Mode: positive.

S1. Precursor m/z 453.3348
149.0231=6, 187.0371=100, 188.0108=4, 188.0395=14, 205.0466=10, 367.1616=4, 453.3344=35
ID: Tentative composition C28H46NaO3+. (p = 0.58). Observed at 449 s.
Peak formulas, by exact mass: 453.3344: C28H46NaO3+ precursor; 187.0371: C9H8NaO3+; 149.0231: C8H5O3+
Chance of each structure for C28H46O3 [M+Na]+: Cc1c(O)cc2c(c1C=O)OC(C)(CCCC(C)CCCC(C)CCCC(C)C)CC2: 0.11; Cc1cc(O)c(C=O)c2c1OC(C)(CCCC(C)CCCC(C)CCCC(C)C)CC2: 0.10; CC(=O)c1c(O)ccc2c1OC(C)(CCCC(C)CCCC(C)CCCC(C)C)CC2: 0.06; CC(=O)c1cc2c(cc1O)OC(C)(CCCC(C)CCCC(C)CCCC(C)C)CC2: 0.04; something else: 0.69

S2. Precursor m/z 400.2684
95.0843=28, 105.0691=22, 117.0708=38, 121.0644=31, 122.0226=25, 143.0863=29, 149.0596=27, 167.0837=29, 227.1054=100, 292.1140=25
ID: Tentative composition C21H38NO6+. A better scan would help confirm this. Observed at 142 s.

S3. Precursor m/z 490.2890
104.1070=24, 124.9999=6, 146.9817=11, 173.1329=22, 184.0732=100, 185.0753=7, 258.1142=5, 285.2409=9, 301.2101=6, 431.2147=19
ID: Tentatively the lipid PC 16:1 (C24H46NO8P, [M+H-H2O]+). (p = 0.51). Observed at 184 s.
Peak formulas, by exact mass: 285.2409: C17H33O3+; 184.0732: C5H15NO4P+; 173.1329: C13H17+; 124.9999: C2H6O4P+; 104.1070: C5H14NO+

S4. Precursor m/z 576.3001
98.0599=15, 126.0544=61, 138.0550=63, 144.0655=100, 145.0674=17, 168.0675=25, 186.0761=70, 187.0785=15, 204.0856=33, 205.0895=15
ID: Tentative composition C27H46NO12+. (p = 0.75). Observed at 151 s.
Peak formulas, by exact mass: 204.0856: C8H14NO5+; 186.0761: C8H12NO4+; 144.0655: C6H10NO3+; 138.0550: C7H8NO2+; 126.0544: C6H8NO2+; 98.0599: C5H8NO+

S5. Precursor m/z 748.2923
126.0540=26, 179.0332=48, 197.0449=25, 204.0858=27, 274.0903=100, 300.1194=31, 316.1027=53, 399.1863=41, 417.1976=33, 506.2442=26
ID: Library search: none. Candidate ion formulas, none certain: C38H47NNaO13+ (score 0.08, explains 100%). Observed at 83 s.

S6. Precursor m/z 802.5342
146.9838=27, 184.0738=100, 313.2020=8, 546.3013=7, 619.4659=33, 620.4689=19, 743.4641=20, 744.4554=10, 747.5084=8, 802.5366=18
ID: Tentative composition C46H77NO8P+. (p = 0.82). Observed at 478 s.
Peak formulas, by exact mass: 802.5366: C46H77NO8P+ precursor; 744.4554: C42H67NO8P+; 743.4641: C43H68O8P+; 313.2020: C17H29O5+; 184.0738: C5H15NO4P+; 146.9838: C4H4O4P+

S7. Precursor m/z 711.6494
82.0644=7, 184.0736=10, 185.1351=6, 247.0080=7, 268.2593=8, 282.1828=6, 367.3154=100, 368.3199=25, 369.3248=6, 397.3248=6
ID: Tentative composition C42H88NaO6+. A better scan would help confirm this. (p = 0.66). Observed at 406 s.
Peak formulas, by exact mass: 367.3154: C21H44NaO3+

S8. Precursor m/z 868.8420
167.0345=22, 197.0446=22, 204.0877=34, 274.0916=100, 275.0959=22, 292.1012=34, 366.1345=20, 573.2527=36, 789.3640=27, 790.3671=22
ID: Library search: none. Formula: undetermined. Observed at 42 s.

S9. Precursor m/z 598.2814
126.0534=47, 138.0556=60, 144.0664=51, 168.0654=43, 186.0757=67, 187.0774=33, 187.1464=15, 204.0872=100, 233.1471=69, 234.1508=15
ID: C24H44N3O14+; most likely C24H43N3O14 as [M+H]+. No structure assigned. Class: Organooxygen compounds. A better scan would help confirm this. (p = 0.91). Observed at 43 s.
Peak formulas, by exact mass: 204.0872: C8H14NO5+; 187.1464: C14H19+; 186.0757: C8H12NO4+; 168.0654: C8H10NO3+; 138.0556: C7H8NO2+

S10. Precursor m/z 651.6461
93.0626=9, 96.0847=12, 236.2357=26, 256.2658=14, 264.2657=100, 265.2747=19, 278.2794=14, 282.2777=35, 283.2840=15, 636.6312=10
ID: Tentative composition C42H84NO3+. What was isolated is the M+1 isotope of that ion. Observed at 458 s.

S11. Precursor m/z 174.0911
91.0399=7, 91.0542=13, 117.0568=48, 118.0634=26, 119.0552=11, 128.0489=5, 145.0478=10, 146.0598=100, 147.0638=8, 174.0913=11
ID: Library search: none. Candidate ion formulas, none certain: C11H12NO+ (score 0.79, explains 38%). Top candidate: [M+H]+ of C11H11NO. If C11H12NO+: fragment formulas: 146.0598 C9H8NO+, 128.0489 C9H6N+, 91.0542 C7H7+. Losses from the precursor: C2H4 to 146.0598. Observed at 137 s.

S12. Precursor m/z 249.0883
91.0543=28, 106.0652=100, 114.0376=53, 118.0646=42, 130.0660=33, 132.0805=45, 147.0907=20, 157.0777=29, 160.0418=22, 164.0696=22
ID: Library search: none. Formula: undetermined. Low-mass fragments fit 147.0907 C9H11N2+, 132.0805 C9H10N+, 118.0646 C8H8N+, 106.0652 C7H8N+, 91.0543 C7H7+. Observed at 109 s.

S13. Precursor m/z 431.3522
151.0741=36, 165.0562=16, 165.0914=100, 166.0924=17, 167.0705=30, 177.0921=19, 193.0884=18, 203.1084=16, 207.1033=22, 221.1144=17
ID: Tentative composition C28H47O3+. (p = 0.77). Observed at 420 s.
Peak formulas, by exact mass: 167.0705: C9H11O3+; 165.0914: C10H13O2+; 151.0741: C9H11O2+

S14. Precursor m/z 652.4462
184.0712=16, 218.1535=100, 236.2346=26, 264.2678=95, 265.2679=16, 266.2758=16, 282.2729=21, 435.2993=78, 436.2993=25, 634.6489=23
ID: Tentative composition C42H58N3O3+. (p = 0.52). Observed at 422 s.
Peak formulas, by exact mass: 436.2993: C32H38N+; 435.2993: C28H39N2O2+; 264.2678: C18H34N+; 218.1535: C14H20NO+; 184.0712: C7H10N3O3+

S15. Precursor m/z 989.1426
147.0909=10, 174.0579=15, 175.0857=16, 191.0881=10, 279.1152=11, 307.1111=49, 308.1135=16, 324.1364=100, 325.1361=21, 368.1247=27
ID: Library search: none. Formula: undetermined. Low-mass fragments fit 147.0909 C9H11N2+. Observed at 88 s.

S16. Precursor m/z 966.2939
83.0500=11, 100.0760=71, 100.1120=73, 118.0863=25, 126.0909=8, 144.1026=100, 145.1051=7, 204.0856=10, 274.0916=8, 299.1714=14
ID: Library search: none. Formula: undetermined. Low-mass fragments fit 118.0863 C5H12NO2+, 100.1120 C6H14N+, 100.0760 C5H10NO+. Observed at 104 s.

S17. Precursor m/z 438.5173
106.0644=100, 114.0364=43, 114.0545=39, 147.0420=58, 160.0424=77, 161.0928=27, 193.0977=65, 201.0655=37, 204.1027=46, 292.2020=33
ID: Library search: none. Formula: undetermined. Low-mass fragments fit 114.0545 C5H8NO2+, 106.0644 C7H8N+. Observed at 115 s.

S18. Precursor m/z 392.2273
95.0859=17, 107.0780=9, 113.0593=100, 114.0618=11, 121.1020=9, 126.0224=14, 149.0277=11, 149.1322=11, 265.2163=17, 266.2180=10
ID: Tentative composition C18H34NO8+. (p = 0.54). Observed at 163 s.
Peak formulas, by exact mass: 265.2163: C17H29O2+; 149.1322: C11H17+; 113.0593: C6H9O2+; 95.0859: C7H11+

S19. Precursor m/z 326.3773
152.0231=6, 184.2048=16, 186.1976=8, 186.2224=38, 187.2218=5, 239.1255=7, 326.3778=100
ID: Composition C22H48N+; not identified further. A better scan would help confirm this. Observed at 361 s.

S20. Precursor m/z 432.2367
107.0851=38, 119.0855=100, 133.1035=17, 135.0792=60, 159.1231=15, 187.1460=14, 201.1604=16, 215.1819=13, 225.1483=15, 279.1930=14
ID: Tentative composition C24H34NO6+. (p = 0.67). Observed at 187 s.
Peak formulas, by exact mass: 279.1930: C17H27O3+; 225.1483: C13H21O3+; 135.0792: C9H11O+; 119.0855: C9H11+; 107.0851: C8H11+

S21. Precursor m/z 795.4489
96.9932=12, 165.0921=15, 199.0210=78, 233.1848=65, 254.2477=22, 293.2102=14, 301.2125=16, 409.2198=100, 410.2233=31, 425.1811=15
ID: Tentative composition C40H68NaO14+. A better scan would help confirm this. (p = 0.82). Observed at 176 s.
Peak formulas, by exact mass: 425.1811: C21H29O9+; 301.2125: C18H30NaO2+; 293.2102: C18H29O3+; 199.0210: C6H8NaO6+

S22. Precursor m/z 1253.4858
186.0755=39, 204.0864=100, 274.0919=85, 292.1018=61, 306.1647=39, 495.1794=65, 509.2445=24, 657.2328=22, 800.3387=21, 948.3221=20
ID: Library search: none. Formula: undetermined. Observed at 42 s.

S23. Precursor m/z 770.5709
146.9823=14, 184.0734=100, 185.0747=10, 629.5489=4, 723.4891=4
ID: C43H81NO8P+; most likely C43H80NO8P as [M+H]+. No structure assigned. (p = 0.94). Observed at 390 s.
Peak formulas, by exact mass: 629.5489: C41H73O4+; 184.0734: C5H15NO4P+

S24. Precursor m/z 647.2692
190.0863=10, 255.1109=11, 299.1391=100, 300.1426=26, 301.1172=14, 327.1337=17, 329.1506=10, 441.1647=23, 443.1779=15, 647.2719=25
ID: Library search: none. Formula: undetermined. Observed at 174 s.

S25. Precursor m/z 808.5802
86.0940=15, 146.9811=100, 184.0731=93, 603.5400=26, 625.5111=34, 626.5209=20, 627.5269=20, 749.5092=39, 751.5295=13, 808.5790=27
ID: Composition C46H83NO8P+; not identified further. Observed at 341 s.

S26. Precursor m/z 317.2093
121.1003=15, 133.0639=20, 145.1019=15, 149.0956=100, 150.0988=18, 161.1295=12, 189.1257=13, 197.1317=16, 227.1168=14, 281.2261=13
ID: C20H29O3+; most likely C20H28O3 as [M+H]+. No structure assigned. (p = 0.74). Observed at 141 s.
Peak formulas, by exact mass: 197.1317: C15H17+; 189.1257: C13H17O+; 149.0956: C10H13O+; 133.0639: C9H9O+; 121.1003: C9H13+

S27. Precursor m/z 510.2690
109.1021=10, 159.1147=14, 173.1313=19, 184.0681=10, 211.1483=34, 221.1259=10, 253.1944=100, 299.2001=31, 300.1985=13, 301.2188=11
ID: C26H40NO9+; most likely C26H36O9 as [M+NH4]+. No structure assigned. (p = 0.77). Observed at 168 s.
Peak formulas, by exact mass: 299.2001: C20H27O2+; 253.1944: C19H25+; 211.1483: C16H19+; 173.1313: C13H17+

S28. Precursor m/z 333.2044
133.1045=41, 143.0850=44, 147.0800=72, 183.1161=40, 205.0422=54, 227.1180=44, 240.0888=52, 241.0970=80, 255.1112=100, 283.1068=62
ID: C20H29O4+; most likely C20H28O4 as [M+H]+. No structure assigned. Much of the strong signal is not assigned to this ion. Observed at 131 s.

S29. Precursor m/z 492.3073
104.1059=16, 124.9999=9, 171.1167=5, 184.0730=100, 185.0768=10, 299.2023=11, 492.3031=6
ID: Probably LPC 16:2, C24H46NO7P, as [M+H]+. A better scan would help confirm this. (p = 0.71). Observed at 179 s.
Peak formulas, by exact mass: 492.3031: C24H47NO7P+ precursor; 184.0730: C5H15NO4P+; 171.1167: C13H15+; 124.9999: C2H6O4P+; 104.1059: C5H14NO+

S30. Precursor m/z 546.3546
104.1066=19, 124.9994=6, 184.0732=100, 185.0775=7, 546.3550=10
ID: Probably LPC 20:3, C28H52NO7P, as [M+H]+. (p = 0.73). Observed at 218 s.
Peak formulas, by exact mass: 546.3550: C28H53NO7P+ precursor; 184.0732: C5H15NO4P+; 124.9994: C2H6O4P+; 104.1066: C5H14NO+

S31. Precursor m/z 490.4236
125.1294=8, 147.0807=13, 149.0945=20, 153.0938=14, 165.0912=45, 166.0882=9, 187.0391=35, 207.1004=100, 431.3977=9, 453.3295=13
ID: [M+NH4]+ of C31H52O3; a weak lead is alpha-TOCHOPHERYL ACETATE, CC(=O)Oc1c(C)c(C)c2c(c1C)CCC(C)(CCCC(C)CCCC(C)CCCC(C)C)O2 or something close to it. Class: Prenol lipids. A better scan would help confirm this. (p = 0.51). Observed at 464 s.
Peak formulas, by exact mass: 207.1004: C12H15O3+; 165.0912: C10H13O2+; 147.0807: C10H11O+
Chance of each structure for C31H52O3 [M+NH4]+: alpha-TOCHOPHERYL ACETATE, CC(=O)Oc1c(C)c(C)c2c(c1C)CCC(C)(CCCC(C)CCCC(C)CCCC(C)C)O2: 0.30; something else: 0.70

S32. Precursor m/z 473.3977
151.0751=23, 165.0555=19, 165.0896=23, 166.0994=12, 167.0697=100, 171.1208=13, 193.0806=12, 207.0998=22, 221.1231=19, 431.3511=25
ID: Tentative composition C31H53O3+. (p = 0.88). Observed at 467 s.
Peak formulas, by exact mass: 431.3511: C28H47O3+; 207.0998: C12H15O3+; 167.0697: C9H11O3+; 166.0994: C10H14O2+•; 165.0896: C10H13O2+; 151.0751: C9H11O2+
Chance of each structure for C31H52O3 [M+H]+: alpha-TOCHOPHERYL ACETATE, CC(=O)Oc1c(C)c(C)c2c(c1C)CCC(C)(CCCC(C)CCCC(C)CCCC(C)C)O2: 0.38; CC(=O)Oc1c(C)c(C)c(O)c(CCC(C)=CCCC(C)CCCC(C)CCCC(C)C)c1C: 0.06; CC(=O)Oc1c(C)c(C)c(O)c(CC=C(C)CCCC(C)CCCC(C)CCCC(C)C)c1C (in silico): 0.04; CC(=O)Oc1c(C)c(C)c2c(c1C)C(C)C(C)(CCCC(C)CCCC(C)CCCC(C)C)O2: 0.03; something else: 0.49

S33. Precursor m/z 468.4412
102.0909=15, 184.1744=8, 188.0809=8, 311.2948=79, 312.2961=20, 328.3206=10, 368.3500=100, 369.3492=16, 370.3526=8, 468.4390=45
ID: [M+H]+ of C29H57NO3; a weak lead is CCCCCCCCCCCCCCCCCC(=O)OCCN1C(C)(C)CC(O)CC1(C)C or something close to it. (p = 0.52). Observed at 376 s.
Peak formulas, by exact mass: 468.4390: C29H58NO3+ precursor; 369.3492: C27H45+; 368.3500: C23H46NO2+; 328.3206: C20H42NO2+; 311.2948: C20H39O2+; 102.0909: C5H12NO+
Chance of each structure for C29H57NO3 [M+H]+: CCCCCCCCCCCCCCCCCC(=O)OCCN1C(C)(C)CC(O)CC1(C)C: 0.36; something else: 0.64

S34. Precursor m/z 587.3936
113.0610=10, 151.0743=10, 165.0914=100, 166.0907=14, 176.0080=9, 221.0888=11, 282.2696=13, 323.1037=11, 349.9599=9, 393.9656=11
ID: Tentative composition C35H55O7+. (p = 0.76). Observed at 283 s.
Peak formulas, by exact mass: 165.0914: C10H13O2+; 151.0743: C9H11O2+

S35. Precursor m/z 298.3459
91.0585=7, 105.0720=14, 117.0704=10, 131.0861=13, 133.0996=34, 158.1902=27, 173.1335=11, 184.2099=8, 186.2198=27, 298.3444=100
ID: Composition C20H44N+; not identified further. Observed at 271 s.

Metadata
Organism: Mus musculus
Acquired on: impact
Study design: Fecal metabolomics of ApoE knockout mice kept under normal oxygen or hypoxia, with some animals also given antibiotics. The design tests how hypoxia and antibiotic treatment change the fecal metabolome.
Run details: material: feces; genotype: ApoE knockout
Title: ApoE-Knockout Mice Hypoxia Antibiotics
Repository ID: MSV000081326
